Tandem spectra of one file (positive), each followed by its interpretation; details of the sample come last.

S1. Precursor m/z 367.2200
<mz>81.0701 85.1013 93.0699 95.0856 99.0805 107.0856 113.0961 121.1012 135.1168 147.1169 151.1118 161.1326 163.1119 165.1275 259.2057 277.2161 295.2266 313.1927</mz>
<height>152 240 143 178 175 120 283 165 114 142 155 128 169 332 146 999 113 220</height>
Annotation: Low-mass fragments fit 165.1275 C11H17O+, 163.1119 C11H15O+, 161.1326 C12H17+, 151.1118 C10H15O+, 147.1169 C11H15+, 135.1168 C10H15+, 121.1012 C9H13+, 113.0961 C7H13O+, 107.0856 C8H11+, 99.0805 C6H11O+, 95.0856 C7H11+, 93.0699 C7H9+, 85.1013 C6H13+, 81.0701 C6H9+. Elutes at 519 s.

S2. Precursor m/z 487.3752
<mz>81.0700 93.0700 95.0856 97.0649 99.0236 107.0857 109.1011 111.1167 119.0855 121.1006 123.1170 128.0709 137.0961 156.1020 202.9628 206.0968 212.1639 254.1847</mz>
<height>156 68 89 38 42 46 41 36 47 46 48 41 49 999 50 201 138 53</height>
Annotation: Low-mass fragments fit 156.1020 C8H14NO2+, 95.0856 C7H11+, 93.0700 C7H9+, 81.0700 C6H9+. Ranked ion formulas (unconfirmed): C26H51N2O6+ 0.19. Elutes at 686 s.

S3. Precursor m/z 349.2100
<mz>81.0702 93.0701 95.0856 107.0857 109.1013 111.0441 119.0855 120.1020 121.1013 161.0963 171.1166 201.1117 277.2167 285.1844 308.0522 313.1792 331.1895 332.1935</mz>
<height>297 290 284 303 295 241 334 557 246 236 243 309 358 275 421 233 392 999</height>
<assignment>"C6H9+" "C7H9+" "C7H11+" "C8H11+" "C8H13+" "C6H7O2+" "C9H11+" "C5H14NO2+" "C9H13+" "C11H13O+ (loss of C6H17N2NaO3)" "C13H15+ (loss of C4H15N2NaO4)" "C10H17O4+ (loss of C7H13N2Na)" "" "" "" "" "" ""</assignment>
Annotation: Best ion formula, uncertain: C17H30N2NaO4+. Another ion of the same compound would help confirm this. Estimated probability 0.56. Elutes at 537 s.

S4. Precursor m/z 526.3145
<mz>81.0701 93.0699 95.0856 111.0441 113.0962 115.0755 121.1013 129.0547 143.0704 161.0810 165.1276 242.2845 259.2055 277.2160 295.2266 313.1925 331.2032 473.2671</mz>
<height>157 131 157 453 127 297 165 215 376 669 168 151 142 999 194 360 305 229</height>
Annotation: Ranked ion formulas (unconfirmed): C24H49NO9P+ 0.82; C29H45NNaO6+ 0.09. If right, neutral C24H48NO9P, [M+H]+. If C24H49NO9P+: fragment formulas: 473.2671 C24H42O7P+, 331.2032 C17H32O4P+, 295.2266 C18H31O3+, 277.2160 C18H29O2+, 259.2055 C18H27O+, 242.2845 C16H36N+, 165.1276 C11H17O+, 161.0810 C7H13O4+, 143.0704 C7H11O3+, 129.0547 C6H9O3+, 121.1013 C9H13+, 115.0755 C6H11O2+, 113.0962 C7H13O+, 111.0441 C6H7O2+, 95.0856 C7H11+, 93.0699 C7H9+, 81.0701 C6H9+. Elutes at 596 s.

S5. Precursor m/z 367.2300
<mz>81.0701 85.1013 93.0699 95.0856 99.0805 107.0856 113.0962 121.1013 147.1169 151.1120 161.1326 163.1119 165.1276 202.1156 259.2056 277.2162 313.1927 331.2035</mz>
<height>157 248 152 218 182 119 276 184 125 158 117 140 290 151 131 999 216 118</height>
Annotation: Low-mass fragments fit 165.1276 C11H17O+, 163.1119 C11H15O+, 161.1326 C12H17+, 151.1120 C10H15O+, 147.1169 C11H15+, 121.1013 C9H13+, 113.0962 C7H13O+, 107.0856 C8H11+, 99.0805 C6H11O+, 95.0856 C7H11+, 93.0699 C7H9+, 85.1013 C6H13+, 81.0701 C6H9+. Ranked ion formulas (unconfirmed): C21H35O3S+ 0.23. Elutes at 535 s.

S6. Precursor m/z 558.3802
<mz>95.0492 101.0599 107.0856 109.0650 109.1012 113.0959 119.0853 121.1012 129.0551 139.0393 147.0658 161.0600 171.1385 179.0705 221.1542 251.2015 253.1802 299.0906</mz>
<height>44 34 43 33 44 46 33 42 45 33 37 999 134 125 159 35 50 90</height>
<assignment>"C6H7O+" "" "C8H11+" "" "C8H13+" "C7H13O+" "" "C9H13+" "C6H9O3+" "" "" "C10H9O2+" "C10H19O2+" "C10H11O3+" "C14H21O2+" "" "C15H25O3+" ""</assignment>
Annotation: Best ion formula, uncertain: C33H52NO6+. Estimated probability 0.53. Elutes at 697 s.

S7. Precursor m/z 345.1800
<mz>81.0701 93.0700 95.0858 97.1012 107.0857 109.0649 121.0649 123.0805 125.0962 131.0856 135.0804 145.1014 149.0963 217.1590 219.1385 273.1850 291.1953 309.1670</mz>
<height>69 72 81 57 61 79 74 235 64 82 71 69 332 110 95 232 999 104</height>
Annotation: Low-mass fragments fit 149.0963 C10H13O+, 145.1014 C11H13+, 135.0804 C9H11O+, 131.0856 C10H11+, 125.0962 C8H13O+, 123.0805 C8H11O+, 121.0649 C8H9O+, 109.0649 C7H9O+, 107.0857 C8H11+, 97.1012 C7H13+, 95.0858 C7H11+, 93.0700 C7H9+, 81.0701 C6H9+. Elutes at 515 s.

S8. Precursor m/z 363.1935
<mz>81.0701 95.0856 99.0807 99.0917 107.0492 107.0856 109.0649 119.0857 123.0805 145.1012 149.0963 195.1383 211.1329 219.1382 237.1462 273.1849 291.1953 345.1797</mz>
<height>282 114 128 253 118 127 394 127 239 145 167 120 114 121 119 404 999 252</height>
<assignment>"C6H9+" "C7H11+" "C6H11O+" "" "C7H7O+" "C8H11+" "C7H9O+" "C9H11+" "C8H11O+" "C11H13+" "C10H13O+" "C12H19O2+ (loss of C7H13KO2)" "C12H19O3+ (loss of C7H13KO)" "C14H19O2+ (loss of C5H13KO2)" "" "C18H25O2+ (loss of CH7KO2)" "C18H27O3+ (loss of CH5KO)" ""</assignment>
Annotation: Best ion formula, uncertain: C19H32KO4+. Another ion of the same compound would help confirm this. Estimated probability 0.54. Elutes at 502 s.

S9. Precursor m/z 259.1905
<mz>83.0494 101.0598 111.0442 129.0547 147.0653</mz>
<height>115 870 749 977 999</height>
<assignment>"C5H7O+ (loss of C9H20O3)" "C5H9O2+ (loss of C9H18O2)" "C6H7O2+ (loss of C8H20O2)" "C6H9O3+ (loss of C8H18O)" "C6H11O4+ (loss of C8H16)"</assignment>
Annotation: Likely Mono(2-ethylhexyl) adipate, CCCCC(CC)COC(=O)CCCCC(=O)O or a close isomer (C14H26O4, [M+H]+). Class: Fatty Acyls. Estimated probability 0.82. Elutes at 813 s.
Structure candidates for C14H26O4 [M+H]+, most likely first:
- 0.26 Mono(2-ethylhexyl) adipate, CCCCC(CC)COC(=O)CCCCC(=O)O
- 0.04 Diisobutyl adipate, CC(C)COC(=O)CCCCC(=O)OCC(C)C
- 0.70 other

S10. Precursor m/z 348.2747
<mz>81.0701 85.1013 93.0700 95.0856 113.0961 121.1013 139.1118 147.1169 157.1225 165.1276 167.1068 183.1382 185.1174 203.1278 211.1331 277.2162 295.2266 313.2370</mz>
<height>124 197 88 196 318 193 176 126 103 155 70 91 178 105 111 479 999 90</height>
<assignment>"C6H9+" "C6H13+" "C7H9+" "C7H11+" "C7H13O+" "C9H13+" "C9H15O+" "C11H15+" "C9H17O2+ (loss of C9H21NO3)" "C11H17O+ (loss of C7H21NO4)" "C10H15O2+ (loss of C8H23NO3)" "C11H19O2+ (loss of C7H19NO3)" "C10H17O3+ (loss of C8H21NO2)" "C10H19O4+ (loss of C8H19NO)" "" "C18H29O2+ (loss of H9NO3)" "C18H31O3+ (loss of 2 H2O + NH3)" "C18H33O4+ (loss of H2O + NH3)"</assignment>
Annotation: A weak lead: FA 18:1;O3, C18H34O5, [M+NH4]+. Estimated probability 0.58. Elutes at 543 s.

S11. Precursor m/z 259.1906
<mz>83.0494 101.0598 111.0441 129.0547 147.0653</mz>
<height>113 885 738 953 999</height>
<assignment>"C5H7O+ (loss of C9H20O3)" "C5H9O2+ (loss of C9H18O2)" "C6H7O2+ (loss of C8H20O2)" "C6H9O3+ (loss of C8H18O)" "C6H11O4+ (loss of C8H16)"</assignment>
Annotation: Likely Mono(2-ethylhexyl) adipate, CCCCC(CC)COC(=O)CCCCC(=O)O or a close isomer (C14H26O4, [M+H]+). Class: Fatty Acyls. Estimated probability 0.82. Elutes at 899 s.
Structure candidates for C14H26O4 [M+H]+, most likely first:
- 0.26 Mono(2-ethylhexyl) adipate, CCCCC(CC)COC(=O)CCCCC(=O)O
- 0.04 Diisobutyl adipate, CC(C)COC(=O)CCCCC(=O)OCC(C)C
- 0.70 other

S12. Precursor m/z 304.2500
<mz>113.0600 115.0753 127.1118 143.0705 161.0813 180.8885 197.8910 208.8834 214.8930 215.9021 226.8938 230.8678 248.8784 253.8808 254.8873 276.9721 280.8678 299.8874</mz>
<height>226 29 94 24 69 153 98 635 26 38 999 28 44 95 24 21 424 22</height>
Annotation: Low-mass fragments fit 161.0813 C7H13O4+, 127.1118 C8H15O+. Elutes at 811 s.

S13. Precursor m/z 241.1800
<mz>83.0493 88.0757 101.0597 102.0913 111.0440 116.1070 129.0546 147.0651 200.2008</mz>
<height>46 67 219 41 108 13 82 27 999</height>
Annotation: The ion is C14H25O3+. Another ion of the same compound would help confirm this. Some main peaks are unassigned, so the spectrum may be mixed. Elutes at 605 s.

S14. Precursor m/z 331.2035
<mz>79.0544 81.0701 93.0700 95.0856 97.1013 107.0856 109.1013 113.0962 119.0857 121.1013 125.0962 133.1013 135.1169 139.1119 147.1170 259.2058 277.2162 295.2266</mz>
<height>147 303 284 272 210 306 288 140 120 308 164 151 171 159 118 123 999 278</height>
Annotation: Neutral losses: HCl to 295.2266. Low-mass fragments fit 147.1170 C11H15+, 139.1119 C9H15O+, 135.1169 C10H15+, 133.1013 C10H13+, 125.0962 C8H13O+, 121.1013 C9H13+, 119.0857 C9H11+, 113.0962 C7H13O+, 109.1013 C8H13+, 107.0856 C8H11+, 97.1013 C7H13+, 95.0856 C7H11+, 93.0700 C7H9+, 81.0701 C6H9+, 79.0544 C6H7+. Ranked ion formulas (unconfirmed): C19H32KO2+ 0.10. Elutes at 529 s.

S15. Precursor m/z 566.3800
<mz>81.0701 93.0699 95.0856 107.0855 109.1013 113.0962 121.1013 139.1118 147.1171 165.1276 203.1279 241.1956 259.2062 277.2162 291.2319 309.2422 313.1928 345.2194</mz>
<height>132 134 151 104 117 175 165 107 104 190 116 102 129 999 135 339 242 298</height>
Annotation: Low-mass fragments fit 165.1276 C11H17O+, 147.1171 C11H15+, 139.1118 C9H15O+, 121.1013 C9H13+, 113.0962 C7H13O+, 109.1013 C8H13+, 107.0855 C8H11+, 95.0856 C7H11+, 93.0699 C7H9+, 81.0701 C6H9+. Elutes at 674 s.

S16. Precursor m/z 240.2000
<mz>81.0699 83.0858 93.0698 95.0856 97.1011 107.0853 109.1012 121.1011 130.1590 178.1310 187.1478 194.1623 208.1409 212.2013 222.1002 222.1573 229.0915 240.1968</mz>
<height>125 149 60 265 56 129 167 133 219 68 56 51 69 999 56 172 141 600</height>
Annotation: Unknown. Elutes at 584 s.

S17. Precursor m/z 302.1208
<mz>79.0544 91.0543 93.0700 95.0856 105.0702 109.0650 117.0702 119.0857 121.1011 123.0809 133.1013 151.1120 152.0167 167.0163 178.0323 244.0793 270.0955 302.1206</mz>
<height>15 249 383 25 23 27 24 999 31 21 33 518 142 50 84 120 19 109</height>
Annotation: Ranked ion formulas (unconfirmed): C17H20NO2S+ 0.72; C11H21NNaO7+ 0.28. If right, neutral C17H19NO2S, [M+H]+. If C17H20NO2S+: fragments: 244.0793 C14H14NOS+, 178.0323 C9H8NOS+, 167.0163 C8H7O2S+, 152.0167 C7H6NOS+, 151.1120 C10H15O+, 119.0857 C9H11+, 93.0700 C7H9+, 91.0543 C7H7+. Elutes at 689 s.

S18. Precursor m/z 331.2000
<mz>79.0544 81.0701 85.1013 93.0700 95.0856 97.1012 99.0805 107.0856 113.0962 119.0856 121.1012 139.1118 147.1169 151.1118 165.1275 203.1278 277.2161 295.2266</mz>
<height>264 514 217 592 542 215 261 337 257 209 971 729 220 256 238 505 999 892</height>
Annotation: Low-mass fragments fit 165.1275 C11H17O+, 151.1118 C10H15O+, 147.1169 C11H15+, 139.1118 C9H15O+, 121.1012 C9H13+, 119.0856 C9H11+, 113.0962 C7H13O+, 107.0856 C8H11+, 99.0805 C6H11O+, 97.1012 C7H13+, 95.0856 C7H11+, 93.0700 C7H9+, 85.1013 C6H13+, 81.0701 C6H9+, 79.0544 C6H7+. Elutes at 607 s.

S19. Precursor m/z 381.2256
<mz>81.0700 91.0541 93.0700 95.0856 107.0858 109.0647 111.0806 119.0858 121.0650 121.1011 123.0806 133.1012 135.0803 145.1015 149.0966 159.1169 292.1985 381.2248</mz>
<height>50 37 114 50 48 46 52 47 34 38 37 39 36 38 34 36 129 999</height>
<assignment>"C6H9+" "C7H7+" "C7H9+" "C7H11+" "C8H11+" "C7H9O+" "C7H11O+" "C9H11+" "C8H9O+" "C9H13+" "C8H11O+" "C10H13+" "C9H11O+" "C11H13+" "C10H13O+" "C12H15+" "" "C19H34NaO6+ precursor"</assignment>
Annotation: Best ion formula, uncertain: C19H34NaO6+. Another ion of the same compound would help confirm this. Estimated probability 0.70. Elutes at 515 s.

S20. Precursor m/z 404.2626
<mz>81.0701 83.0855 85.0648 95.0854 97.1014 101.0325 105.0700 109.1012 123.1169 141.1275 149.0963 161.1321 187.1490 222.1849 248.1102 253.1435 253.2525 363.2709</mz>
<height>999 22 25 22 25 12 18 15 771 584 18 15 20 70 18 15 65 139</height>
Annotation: Low-mass fragments fit 141.1275 C9H17O+, 123.1169 C9H15+, 81.0701 C6H9+. Ranked ion formulas (unconfirmed): C24H38NO2S+ 0.10; C18H39NNaO7+ 0.09. Elutes at 704 s.

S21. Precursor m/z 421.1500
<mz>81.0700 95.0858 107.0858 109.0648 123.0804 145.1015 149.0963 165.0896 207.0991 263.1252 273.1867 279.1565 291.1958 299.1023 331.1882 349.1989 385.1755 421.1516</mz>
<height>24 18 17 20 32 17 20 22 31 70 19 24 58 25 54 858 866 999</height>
<assignment>"" "" "" "" "" "" "" "" "" "" "" "" "" "" "" "" "C18H31ClNaO5+ (loss of HCl)" "C18H32Cl2NaO5+ precursor"</assignment>
Annotation: Best ion formula, uncertain: C18H32Cl2NaO5+. Estimated probability 0.65. Elutes at 529 s.

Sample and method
Source given for the study: environmental samples
Acquired on: Q Exactive
Study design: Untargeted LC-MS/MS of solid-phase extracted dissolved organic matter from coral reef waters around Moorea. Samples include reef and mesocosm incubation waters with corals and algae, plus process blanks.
Extract: solid-phase extraction (PPL)
Material: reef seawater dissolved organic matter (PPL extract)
Setting: coral reef, Moorea
Project: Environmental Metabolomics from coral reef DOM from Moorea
